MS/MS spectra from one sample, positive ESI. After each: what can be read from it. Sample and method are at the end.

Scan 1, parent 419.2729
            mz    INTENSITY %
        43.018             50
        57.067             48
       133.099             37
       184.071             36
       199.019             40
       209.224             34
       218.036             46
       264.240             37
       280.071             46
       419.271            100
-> By mass alone: 43.018 C2H3O+. The spectrum may be mixed. RT 734 s. Collision energy 20.

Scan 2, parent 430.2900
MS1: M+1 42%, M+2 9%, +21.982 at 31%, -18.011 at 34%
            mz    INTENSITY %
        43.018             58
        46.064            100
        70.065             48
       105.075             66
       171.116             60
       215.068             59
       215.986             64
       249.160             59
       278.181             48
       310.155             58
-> Ion formula probably C26H40NO4+. This scan alone may not settle the call. RT 731 s. Collision energy 20.

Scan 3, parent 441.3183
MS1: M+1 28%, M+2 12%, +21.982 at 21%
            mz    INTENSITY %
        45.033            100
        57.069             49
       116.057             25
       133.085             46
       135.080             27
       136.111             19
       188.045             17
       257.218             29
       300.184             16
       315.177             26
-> By mass alone: 136.111 C9H14N+, 133.085 C6H13O3+, 57.069 C4H9+, 45.033 C2H5O+. Tentative formulas, best first: C25H45O6+ 0.09. RT 733 s. Collision energy 20.

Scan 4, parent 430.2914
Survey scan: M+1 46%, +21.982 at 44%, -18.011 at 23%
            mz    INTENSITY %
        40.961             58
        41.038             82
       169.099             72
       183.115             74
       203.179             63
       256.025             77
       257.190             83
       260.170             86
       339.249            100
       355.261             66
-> Ion formula probably C26H40NO4+. This scan alone may not settle the call. RT 733 s. Collision energy 20.

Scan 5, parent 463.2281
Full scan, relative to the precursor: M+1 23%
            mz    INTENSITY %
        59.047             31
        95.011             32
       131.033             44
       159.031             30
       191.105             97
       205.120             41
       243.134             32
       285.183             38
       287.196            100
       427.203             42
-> Ion formula probably C25H35O8+. This scan alone may not settle the call. Some main peaks are unassigned, so the spectrum may be mixed. RT 735 s. Collision energy 20.

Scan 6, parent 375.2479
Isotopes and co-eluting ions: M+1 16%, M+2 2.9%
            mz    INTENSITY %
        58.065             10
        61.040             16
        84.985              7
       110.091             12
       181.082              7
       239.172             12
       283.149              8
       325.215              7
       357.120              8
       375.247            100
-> By mass alone: 58.065 C3H8N+. RT 735 s. Collision energy 20.

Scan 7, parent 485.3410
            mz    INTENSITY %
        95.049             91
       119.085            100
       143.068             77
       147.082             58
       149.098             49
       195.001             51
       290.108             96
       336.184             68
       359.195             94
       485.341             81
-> By mass alone: 95.049 C6H7O+. RT 738 s. Collision energy 20.

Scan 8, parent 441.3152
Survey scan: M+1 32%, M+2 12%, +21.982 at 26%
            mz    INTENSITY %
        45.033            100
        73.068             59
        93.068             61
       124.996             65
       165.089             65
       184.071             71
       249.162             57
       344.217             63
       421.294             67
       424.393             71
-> By mass alone: 45.033 C2H5O+. RT 737 s. Collision energy 20.

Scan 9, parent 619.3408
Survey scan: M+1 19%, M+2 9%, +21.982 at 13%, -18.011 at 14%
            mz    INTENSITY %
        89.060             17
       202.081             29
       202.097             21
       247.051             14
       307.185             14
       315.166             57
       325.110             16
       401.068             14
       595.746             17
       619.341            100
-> Likely Stercobilinogen, CCC1C(=O)NC(Cc2[nH]c(Cc3[nH]c(CC4NC(=O)C(C)C4CC)c(C)c3CCC(=O)O)c(CCC(=O)O)c2C)C1C (C33H48N4O6, [M+Na]+). This scan alone may not settle the call. RT 734 s. Collision energy 20.
Annotated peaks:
- 619.341: C33H48N4NaO6+ (precursor)
- 325.110: C11H18N4NaO6+
- 315.166: C16H24N2NaO3+
- 202.097: C11H12N3O+
Possible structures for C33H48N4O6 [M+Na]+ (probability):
- 0.72 Stercobilinogen, CCC1C(=O)NC(Cc2[nH]c(Cc3[nH]c(CC4NC(=O)C(C)C4CC)c(C)c3CCC(=O)O)c(CCC(=O)O)c2C)C1C
- 0.28 other

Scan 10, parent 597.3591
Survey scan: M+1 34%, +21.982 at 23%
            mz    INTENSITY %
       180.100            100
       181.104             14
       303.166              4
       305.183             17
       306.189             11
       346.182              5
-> Likely Stercobilinogen, CCC1C(=O)NC(Cc2[nH]c(Cc3[nH]c(CC4NC(=O)C(C)C4CC)c(C)c3CCC(=O)O)c(CCC(=O)O)c2C)C1C (C33H48N4O6, [M+H]+). Class: Tetrapyrroles and derivatives. RT 731 s. Collision energy 20.
Annotated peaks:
- 306.189: C14H28NO6+
- 305.183: C17H25N2O3+
- 180.100: C10H14NO2+
Possible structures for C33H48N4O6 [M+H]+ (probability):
- 0.71 Stercobilinogen, CCC1C(=O)NC(Cc2[nH]c(Cc3[nH]c(CC4NC(=O)C(C)C4CC)c(C)c3CCC(=O)O)c(CCC(=O)O)c2C)C1C
- 0.29 other

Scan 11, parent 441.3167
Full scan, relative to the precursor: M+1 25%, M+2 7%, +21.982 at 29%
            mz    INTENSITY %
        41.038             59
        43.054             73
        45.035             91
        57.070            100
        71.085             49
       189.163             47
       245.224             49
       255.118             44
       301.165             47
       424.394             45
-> By mass alone: 71.085 C5H11+, 57.070 C4H9+, 43.054 C3H7+, 41.038 C3H5+. RT 732 s. Collision energy 20.

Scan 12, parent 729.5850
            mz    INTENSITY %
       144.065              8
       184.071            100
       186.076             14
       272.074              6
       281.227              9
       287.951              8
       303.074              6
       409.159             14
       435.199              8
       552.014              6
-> Likely the lipid SM 36:2;O2 (C41H81N2O6P, [M+H]+). The spectrum may be mixed. RT 733 s. Collision energy 20.
Annotated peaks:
- 184.071: C5H15NO4P+
- 144.065: C6H10NO3+

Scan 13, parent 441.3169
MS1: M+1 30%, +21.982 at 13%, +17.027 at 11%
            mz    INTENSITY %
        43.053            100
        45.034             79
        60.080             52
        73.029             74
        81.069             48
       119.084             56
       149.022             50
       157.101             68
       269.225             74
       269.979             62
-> By mass alone: 81.069 C6H9+, 60.080 C3H10N+, 43.053 C3H7+. RT 738 s. Collision energy 20.

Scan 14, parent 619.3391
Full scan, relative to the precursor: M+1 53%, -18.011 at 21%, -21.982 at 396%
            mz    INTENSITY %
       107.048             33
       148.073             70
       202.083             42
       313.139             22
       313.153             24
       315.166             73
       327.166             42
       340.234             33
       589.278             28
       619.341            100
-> Likely Stercobilinogen, CCC1C(=O)NC(Cc2[nH]c(Cc3[nH]c(CC4NC(=O)C(C)C4CC)c(C)c3CCC(=O)O)c(CCC(=O)O)c2C)C1C (C33H48N4O6, [M+Na]+). This scan alone may not settle the call. RT 735 s. Collision energy 20.
Annotated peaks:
- 619.341: C33H48N4NaO6+ (precursor)
- 340.234: C19H31N3NaO+
- 327.166: C17H24N2NaO3+
- 315.166: C16H24N2NaO3+
- 313.153: C18H21N2O3+
- 202.083: C10H13NNaO2+
- 148.073: C7H8N4+•
- 107.048: C7H7O+
Possible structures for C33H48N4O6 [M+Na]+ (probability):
- 0.72 Stercobilinogen, CCC1C(=O)NC(Cc2[nH]c(Cc3[nH]c(CC4NC(=O)C(C)C4CC)c(C)c3CCC(=O)O)c(CCC(=O)O)c2C)C1C
- 0.28 other

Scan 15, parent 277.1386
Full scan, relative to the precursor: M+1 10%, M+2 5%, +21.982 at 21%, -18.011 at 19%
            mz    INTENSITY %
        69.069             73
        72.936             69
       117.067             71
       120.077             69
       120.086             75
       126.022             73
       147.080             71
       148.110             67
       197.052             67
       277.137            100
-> By mass alone: 69.069 C5H9+. RT 731 s. Collision energy 20.

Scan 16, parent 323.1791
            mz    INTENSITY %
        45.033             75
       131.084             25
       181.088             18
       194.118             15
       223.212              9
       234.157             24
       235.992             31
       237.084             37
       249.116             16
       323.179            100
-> By mass alone: 131.084 C10H11+, 45.033 C2H5O+. RT 735 s. Collision energy 20.

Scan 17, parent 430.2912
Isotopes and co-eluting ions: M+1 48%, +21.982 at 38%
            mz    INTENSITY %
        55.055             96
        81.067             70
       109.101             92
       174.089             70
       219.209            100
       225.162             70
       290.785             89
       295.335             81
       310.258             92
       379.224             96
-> Ion formula probably C26H40NO4+. Some main peaks are unassigned, so the spectrum may be mixed. RT 735 s. Collision energy 20.

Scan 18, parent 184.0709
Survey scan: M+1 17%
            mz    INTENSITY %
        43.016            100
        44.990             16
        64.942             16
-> Ion formula probably C5H15NO4P+. Possibly formed in the source. Some main peaks are unassigned, so the spectrum may be mixed. RT 734 s. Collision energy 20.

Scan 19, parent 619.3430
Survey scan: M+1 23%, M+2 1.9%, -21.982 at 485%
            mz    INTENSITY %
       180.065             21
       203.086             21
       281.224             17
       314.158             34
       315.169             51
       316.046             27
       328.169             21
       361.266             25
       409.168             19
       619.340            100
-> Likely Stercobilinogen, CCC1C(=O)NC(Cc2[nH]c(Cc3[nH]c(CC4NC(=O)C(C)C4CC)c(C)c3CCC(=O)O)c(CCC(=O)O)c2C)C1C (C33H48N4O6, [M+Na]+). This scan alone may not settle the call. RT 732 s. Collision energy 20.
Annotated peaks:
- 619.340: C33H48N4NaO6+ (precursor)
- 315.169: C21H24NaO+
- 314.158: C15H24NO6+
- 281.224: C21H29+
- 180.065: C9H10NO3+
Possible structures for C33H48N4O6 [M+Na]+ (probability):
- 0.71 Stercobilinogen, CCC1C(=O)NC(Cc2[nH]c(Cc3[nH]c(CC4NC(=O)C(C)C4CC)c(C)c3CCC(=O)O)c(CCC(=O)O)c2C)C1C
- 0.29 other

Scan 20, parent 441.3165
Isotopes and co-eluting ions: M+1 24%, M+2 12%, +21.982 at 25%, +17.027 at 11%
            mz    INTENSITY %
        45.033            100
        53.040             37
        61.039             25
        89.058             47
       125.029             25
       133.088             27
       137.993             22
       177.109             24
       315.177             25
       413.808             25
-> Ion formula probably C25H45O6+. Some main peaks are unassigned, so the spectrum may be mixed. RT 732 s. Collision energy 20.

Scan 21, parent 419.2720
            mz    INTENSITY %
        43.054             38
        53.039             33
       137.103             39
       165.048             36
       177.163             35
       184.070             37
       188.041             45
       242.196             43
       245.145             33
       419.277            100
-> By mass alone: 43.054 C3H7+. The spectrum may be mixed. RT 735 s. Collision energy 20.

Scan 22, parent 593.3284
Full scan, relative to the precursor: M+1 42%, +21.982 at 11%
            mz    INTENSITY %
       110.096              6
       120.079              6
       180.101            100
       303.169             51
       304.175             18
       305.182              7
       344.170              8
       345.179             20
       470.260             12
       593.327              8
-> Tentatively Urobilinogen, CCC1=C(C)C(Cc2[nH]c(Cc3[nH]c(CC4NC(=O)C(C)=C4CC)c(C)c3CCC(=O)O)c(CCC(=O)O)c2C)NC1=O (C33H44N4O6, [M+H]+). Class: Tetrapyrroles and derivatives. RT 737 s. Collision energy 20.
Annotated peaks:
- 593.327: C33H45N4O6+ (precursor)
- 345.179: C19H25N2O4+
- 303.169: C17H23N2O3+
- 180.101: C10H14NO2+
- 110.096: C7H12N+
Possible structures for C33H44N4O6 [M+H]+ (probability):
- 0.61 Urobilinogen, CCC1=C(C)C(Cc2[nH]c(Cc3[nH]c(CC4NC(=O)C(C)=C4CC)c(C)c3CCC(=O)O)c(CCC(=O)O)c2C)NC1=O
- 0.06 CCC1=C(C)C(Cc2[nH]c(Cc3[nH]c(CC4NC(=O)C(CC)=C4C)c(C)c3CCC(=O)O)c(CCC(=O)O)c2C)NC1=O
- 0.33 other

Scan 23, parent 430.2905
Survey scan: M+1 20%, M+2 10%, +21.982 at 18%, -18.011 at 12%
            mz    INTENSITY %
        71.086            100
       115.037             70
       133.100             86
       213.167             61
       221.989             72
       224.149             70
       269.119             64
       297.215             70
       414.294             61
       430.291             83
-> Ion formula probably C26H40NO4+. This scan alone may not settle the call. Some main peaks are unassigned, so the spectrum may be mixed. RT 731 s. Collision energy 20.

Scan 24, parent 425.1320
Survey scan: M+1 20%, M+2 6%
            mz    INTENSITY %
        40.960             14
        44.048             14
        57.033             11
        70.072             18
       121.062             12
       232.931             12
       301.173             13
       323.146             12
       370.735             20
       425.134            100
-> Ion formula probably C22H26KO6+. Another ion of the same compound would help confirm this. RT 731 s. Collision energy 20.

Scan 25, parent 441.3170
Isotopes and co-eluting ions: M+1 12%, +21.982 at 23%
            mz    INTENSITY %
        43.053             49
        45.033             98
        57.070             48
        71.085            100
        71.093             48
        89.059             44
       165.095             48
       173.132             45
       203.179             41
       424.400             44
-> Ion formula probably C25H45O6+. Some main peaks are unassigned, so the spectrum may be mixed. RT 737 s. Collision energy 20.

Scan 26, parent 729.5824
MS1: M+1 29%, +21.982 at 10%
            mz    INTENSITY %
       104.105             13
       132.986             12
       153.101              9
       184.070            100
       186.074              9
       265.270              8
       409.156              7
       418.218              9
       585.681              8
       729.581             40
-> Ion formula probably C41H82N2O6P+. RT 737 s. Collision energy 20.

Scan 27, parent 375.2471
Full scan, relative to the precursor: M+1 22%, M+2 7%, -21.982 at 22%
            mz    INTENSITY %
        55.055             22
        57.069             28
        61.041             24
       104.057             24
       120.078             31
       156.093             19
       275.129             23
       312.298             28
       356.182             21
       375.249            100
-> By mass alone: 57.069 C4H9+. RT 732 s. Collision energy 20.

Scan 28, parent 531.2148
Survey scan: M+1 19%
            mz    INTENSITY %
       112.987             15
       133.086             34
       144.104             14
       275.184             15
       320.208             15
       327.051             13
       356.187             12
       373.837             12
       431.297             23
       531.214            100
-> Ion formula probably C26H36NaO10+. Another ion of the same compound would help confirm this. RT 737 s. Collision energy 20.

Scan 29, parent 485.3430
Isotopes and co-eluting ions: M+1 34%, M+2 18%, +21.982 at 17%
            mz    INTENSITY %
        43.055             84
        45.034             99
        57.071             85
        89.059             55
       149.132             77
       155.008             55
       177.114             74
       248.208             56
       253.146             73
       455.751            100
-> Ion formula probably C27H49O7+. The call may need more than this one scan. RT 737 s. Collision energy 20.

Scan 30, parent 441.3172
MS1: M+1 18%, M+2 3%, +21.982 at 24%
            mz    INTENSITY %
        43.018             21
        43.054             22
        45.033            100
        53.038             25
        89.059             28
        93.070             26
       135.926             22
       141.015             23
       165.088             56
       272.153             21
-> By mass alone: 89.059 C4H9O2+, 53.038 C4H5+, 45.033 C2H5O+, 43.054 C3H7+, 43.018 C2H3O+. RT 734 s. Collision energy 20.

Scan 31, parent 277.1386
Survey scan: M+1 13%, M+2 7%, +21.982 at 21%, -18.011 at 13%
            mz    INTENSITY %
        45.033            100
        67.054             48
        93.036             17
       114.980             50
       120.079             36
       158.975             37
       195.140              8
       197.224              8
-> By mass alone: 67.054 C5H7+, 45.033 C2H5O+. RT 735 s. Collision energy 20.

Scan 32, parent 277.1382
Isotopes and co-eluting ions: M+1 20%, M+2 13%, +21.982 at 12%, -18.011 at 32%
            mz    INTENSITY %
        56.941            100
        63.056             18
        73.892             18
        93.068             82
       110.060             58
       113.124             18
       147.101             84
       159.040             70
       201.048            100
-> By mass alone: 147.101 C7H15O3+, 110.060 C6H8NO+. RT 731 s. Collision energy 20.

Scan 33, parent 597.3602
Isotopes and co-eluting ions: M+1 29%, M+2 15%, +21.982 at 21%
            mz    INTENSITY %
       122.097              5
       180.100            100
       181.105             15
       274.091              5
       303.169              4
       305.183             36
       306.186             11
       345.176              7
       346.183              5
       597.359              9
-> Tentatively Stercobilinogen, CCC1C(=O)NC(Cc2[nH]c(Cc3[nH]c(CC4NC(=O)C(C)C4CC)c(C)c3CCC(=O)O)c(CCC(=O)O)c2C)C1C (C33H48N4O6, [M+H]+). Class: Tetrapyrroles and derivatives. This scan alone may not settle the call. RT 731 s. Collision energy 20.
Annotated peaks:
- 597.359: C33H49N4O6+ (precursor)
- 305.183: C17H25N2O3+
- 303.169: C17H23N2O3+
- 180.100: C10H14NO2+
Possible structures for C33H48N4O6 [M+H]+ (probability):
- 0.67 Stercobilinogen, CCC1C(=O)NC(Cc2[nH]c(Cc3[nH]c(CC4NC(=O)C(C)C4CC)c(C)c3CCC(=O)O)c(CCC(=O)O)c2C)C1C
- 0.33 other

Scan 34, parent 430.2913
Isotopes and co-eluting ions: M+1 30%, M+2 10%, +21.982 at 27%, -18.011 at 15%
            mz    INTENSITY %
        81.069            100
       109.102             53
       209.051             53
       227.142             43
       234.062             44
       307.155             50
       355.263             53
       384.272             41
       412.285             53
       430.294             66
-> Ion formula probably C26H40NO4+. RT 732 s. Collision energy 20.

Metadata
Organism: Homo sapiens
MS platform: Bruker TIMS tof MS
Extract: FASP residue (concentrate)
Material: urine
Sample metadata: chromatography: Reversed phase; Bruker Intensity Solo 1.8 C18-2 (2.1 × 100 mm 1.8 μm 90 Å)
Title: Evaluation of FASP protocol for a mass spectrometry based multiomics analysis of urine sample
